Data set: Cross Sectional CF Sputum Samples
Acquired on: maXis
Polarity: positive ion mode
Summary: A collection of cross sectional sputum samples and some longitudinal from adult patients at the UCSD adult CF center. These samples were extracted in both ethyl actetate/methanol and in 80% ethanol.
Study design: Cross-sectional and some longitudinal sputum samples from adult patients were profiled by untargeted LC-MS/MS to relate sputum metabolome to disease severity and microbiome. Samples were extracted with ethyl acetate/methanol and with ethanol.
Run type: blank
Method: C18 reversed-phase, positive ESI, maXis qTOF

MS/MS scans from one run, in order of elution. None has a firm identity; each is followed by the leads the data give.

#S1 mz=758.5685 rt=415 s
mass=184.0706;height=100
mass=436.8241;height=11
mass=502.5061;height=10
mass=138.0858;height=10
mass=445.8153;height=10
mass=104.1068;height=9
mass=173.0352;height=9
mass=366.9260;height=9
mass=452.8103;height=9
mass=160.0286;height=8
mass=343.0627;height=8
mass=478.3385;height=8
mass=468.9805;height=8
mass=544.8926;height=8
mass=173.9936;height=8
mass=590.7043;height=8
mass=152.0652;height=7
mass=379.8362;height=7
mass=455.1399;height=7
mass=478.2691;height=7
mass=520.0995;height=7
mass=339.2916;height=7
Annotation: The ion is C42H81NO8P+.

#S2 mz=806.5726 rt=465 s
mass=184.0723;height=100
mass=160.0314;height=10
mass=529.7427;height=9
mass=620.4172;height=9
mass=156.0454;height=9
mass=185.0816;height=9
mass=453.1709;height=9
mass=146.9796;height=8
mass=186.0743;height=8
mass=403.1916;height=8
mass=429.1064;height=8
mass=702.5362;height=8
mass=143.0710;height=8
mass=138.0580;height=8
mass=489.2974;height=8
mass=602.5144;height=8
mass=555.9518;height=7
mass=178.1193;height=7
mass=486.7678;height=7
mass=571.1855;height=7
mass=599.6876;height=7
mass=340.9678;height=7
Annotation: Tentatively the lipid PC 38:6 (C46H80NO8P, [M+H]+). A better scan would help confirm this. Estimated probability 0.67.
Assigned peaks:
- m/z 143.0710 C7H11O3+
- m/z 156.0454 C10H6NO+
- m/z 403.1916 C26H27O4+
- m/z 489.2974 C25H46O7P+
- m/z 602.5144 C38H68NO4+

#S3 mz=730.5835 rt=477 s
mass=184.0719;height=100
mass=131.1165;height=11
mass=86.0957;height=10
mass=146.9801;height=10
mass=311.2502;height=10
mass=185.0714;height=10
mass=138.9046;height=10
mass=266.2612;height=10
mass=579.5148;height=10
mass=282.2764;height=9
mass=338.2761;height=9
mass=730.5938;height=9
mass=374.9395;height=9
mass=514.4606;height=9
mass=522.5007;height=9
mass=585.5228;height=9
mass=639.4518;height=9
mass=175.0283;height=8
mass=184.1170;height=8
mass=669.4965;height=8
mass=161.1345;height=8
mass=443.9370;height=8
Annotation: Ion formula probably C40H81N3O6P+. Estimated probability 0.57.
Assigned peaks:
- m/z 86.0957 C5H12N+
- m/z 730.5938 precursor

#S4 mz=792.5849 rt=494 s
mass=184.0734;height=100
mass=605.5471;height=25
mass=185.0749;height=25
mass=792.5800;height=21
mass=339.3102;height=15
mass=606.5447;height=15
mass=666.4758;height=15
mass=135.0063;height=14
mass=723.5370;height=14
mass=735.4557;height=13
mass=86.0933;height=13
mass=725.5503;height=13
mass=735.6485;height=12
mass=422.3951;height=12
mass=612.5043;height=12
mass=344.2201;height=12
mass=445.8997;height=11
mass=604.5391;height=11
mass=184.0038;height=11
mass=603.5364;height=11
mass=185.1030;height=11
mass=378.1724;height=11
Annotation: Tentatively the lipid PC O-38:6 (C46H82NO7P, [M+H]+). A better scan would help confirm this. Estimated probability 0.66.
Assigned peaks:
- m/z 603.5364 C39H71O4+
- m/z 604.5391 C35H75NO4P+
- m/z 605.5471 C39H73O4+
- m/z 606.5447 C38H72NO4+
- m/z 725.5503 C42H78O7P+

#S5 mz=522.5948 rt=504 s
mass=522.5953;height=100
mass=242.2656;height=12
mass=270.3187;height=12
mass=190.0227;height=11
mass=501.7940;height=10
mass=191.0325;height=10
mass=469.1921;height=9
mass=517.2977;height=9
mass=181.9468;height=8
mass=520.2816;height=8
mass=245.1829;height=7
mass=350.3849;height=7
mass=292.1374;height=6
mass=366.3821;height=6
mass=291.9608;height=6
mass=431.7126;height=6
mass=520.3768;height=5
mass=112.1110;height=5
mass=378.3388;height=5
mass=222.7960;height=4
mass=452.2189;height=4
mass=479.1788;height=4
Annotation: Ion formula probably C36H76N+. A better scan would help confirm this.

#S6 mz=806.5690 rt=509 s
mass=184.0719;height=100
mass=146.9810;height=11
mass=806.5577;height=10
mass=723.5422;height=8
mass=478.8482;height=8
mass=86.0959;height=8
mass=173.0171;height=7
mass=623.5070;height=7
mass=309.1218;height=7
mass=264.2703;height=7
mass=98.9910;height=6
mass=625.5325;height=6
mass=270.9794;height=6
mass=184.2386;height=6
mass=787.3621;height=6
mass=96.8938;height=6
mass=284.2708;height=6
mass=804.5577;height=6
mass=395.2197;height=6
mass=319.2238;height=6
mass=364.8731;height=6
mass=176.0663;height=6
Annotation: Ion formula probably C46H81NO8P+. Estimated probability 0.81.
Assigned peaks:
- m/z 86.0959 C5H12N+
- m/z 264.2703 C18H34N+

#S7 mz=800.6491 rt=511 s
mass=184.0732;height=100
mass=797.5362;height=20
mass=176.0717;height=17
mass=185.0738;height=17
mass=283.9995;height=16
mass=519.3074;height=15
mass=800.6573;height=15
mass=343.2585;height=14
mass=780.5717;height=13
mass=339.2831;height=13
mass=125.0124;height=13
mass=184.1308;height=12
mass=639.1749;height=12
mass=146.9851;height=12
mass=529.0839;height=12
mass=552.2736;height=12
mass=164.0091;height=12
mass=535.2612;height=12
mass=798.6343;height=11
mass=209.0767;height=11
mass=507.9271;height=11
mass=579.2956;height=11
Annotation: Tentatively the lipid PC O-38:2 (C46H90NO7P, [M+H]+).

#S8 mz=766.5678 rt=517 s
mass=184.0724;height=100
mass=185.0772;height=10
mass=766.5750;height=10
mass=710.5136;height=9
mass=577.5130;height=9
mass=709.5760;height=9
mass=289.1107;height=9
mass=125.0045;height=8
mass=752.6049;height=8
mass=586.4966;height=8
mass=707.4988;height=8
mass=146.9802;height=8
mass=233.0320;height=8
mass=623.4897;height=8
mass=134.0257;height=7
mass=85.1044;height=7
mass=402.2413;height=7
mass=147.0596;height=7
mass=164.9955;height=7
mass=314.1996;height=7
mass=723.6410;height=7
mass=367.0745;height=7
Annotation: Ion formula probably C44H81NO7P+. A better scan would help confirm this. Estimated probability 0.79.
Assigned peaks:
- m/z 164.9955 C4H6O5P+
- m/z 707.4988 C41H72O7P+
- m/z 710.5136 C40H73NO7P+
- m/z 766.5750 precursor

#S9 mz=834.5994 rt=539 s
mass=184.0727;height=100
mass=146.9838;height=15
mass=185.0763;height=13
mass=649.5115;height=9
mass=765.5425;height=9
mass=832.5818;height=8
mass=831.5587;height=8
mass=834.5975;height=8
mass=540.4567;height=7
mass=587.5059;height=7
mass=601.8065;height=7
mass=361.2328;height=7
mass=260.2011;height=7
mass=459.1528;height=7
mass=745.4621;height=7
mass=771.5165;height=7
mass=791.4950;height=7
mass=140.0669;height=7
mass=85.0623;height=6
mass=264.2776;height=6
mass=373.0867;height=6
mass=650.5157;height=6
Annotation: Probably PC 40:6, C48H84NO8P, as [M+H]+. Estimated probability 0.82.
Assigned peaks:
- m/z 146.9838 C4H4O4P+
- m/z 260.2011 C17H26NO+
- m/z 540.4567 C32H63NO3P+
- m/z 765.5425 C44H78O8P+
- m/z 834.5975 precursor

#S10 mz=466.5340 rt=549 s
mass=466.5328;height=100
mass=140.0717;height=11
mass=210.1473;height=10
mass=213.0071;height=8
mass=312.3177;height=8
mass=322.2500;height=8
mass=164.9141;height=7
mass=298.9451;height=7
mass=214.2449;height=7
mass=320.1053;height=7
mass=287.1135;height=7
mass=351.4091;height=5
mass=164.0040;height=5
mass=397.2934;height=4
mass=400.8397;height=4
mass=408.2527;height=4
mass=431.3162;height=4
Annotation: Ion formula probably C32H68N+. A better scan would help confirm this.

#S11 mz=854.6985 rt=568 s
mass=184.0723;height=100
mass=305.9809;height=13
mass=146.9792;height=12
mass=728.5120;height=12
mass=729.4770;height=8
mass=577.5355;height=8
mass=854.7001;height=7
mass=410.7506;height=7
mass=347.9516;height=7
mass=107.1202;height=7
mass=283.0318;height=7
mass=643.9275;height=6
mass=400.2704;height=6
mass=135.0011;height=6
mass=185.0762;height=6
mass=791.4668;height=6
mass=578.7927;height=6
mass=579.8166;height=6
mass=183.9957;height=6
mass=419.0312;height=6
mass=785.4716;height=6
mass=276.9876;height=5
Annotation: Likely formula C50H96NO7P ([M+H]+, ion C50H97NO7P+). Estimated probability 0.74.

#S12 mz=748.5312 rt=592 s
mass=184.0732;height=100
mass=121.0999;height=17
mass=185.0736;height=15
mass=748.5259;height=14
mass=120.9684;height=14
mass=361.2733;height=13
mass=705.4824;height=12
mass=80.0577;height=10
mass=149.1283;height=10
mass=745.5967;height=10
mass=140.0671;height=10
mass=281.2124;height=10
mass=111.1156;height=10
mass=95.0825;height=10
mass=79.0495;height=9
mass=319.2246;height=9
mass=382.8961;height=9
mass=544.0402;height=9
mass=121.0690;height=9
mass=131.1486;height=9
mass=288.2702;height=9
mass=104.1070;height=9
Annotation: Not annotated.

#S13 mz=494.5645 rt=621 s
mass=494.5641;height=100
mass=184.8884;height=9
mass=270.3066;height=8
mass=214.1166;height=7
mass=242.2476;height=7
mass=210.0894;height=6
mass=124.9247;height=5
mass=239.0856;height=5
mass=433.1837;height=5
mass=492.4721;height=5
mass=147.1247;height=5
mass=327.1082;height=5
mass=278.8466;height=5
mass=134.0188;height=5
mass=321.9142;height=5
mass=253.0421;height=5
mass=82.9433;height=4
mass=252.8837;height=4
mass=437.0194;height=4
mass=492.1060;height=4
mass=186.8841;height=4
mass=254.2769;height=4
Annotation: Ion formula probably C34H72N+. A better scan would help confirm this.

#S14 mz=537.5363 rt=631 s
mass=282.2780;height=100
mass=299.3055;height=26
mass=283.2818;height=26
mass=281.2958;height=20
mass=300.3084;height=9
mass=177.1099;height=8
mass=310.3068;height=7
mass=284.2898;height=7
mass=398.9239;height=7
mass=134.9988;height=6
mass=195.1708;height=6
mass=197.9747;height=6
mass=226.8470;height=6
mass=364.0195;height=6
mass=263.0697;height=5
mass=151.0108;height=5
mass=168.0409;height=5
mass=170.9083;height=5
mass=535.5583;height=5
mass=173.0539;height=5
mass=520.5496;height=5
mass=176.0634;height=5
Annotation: Ion formula probably C34H69N2O2+. Estimated probability 0.59.
Assigned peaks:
- m/z 281.2958 C18H37N2+
- m/z 282.2780 C18H36NO+
- m/z 299.3055 C18H39N2O+
Structure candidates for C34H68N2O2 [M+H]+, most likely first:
- N-[2-(hexadecanoylamino)ethyl]hexadecanamide, CCCCCCCCCCCCCCCC(=O)NCCNC(=O)CCCCCCCCCCCCCCC (0.29)
- not listed (0.71)

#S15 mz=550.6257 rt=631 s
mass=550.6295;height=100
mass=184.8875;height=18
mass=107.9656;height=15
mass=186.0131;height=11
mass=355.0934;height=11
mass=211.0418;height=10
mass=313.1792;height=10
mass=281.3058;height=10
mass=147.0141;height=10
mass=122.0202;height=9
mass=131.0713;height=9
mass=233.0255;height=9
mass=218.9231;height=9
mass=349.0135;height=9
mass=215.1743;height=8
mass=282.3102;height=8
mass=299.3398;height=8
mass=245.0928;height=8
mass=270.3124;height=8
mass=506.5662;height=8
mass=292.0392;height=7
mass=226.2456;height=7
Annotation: Ion formula probably C38H80N+. A better scan would help confirm this.

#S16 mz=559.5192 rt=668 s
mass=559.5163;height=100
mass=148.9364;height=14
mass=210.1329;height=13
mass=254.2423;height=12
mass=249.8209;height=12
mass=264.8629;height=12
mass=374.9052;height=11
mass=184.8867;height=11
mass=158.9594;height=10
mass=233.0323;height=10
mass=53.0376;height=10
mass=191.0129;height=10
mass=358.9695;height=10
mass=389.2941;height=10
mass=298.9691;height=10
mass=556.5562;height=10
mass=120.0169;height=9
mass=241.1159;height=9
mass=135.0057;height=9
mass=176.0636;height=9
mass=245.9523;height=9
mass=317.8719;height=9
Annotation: Ion formula probably C34H68N2NaO2+. Another ion of the same compound would help confirm this.
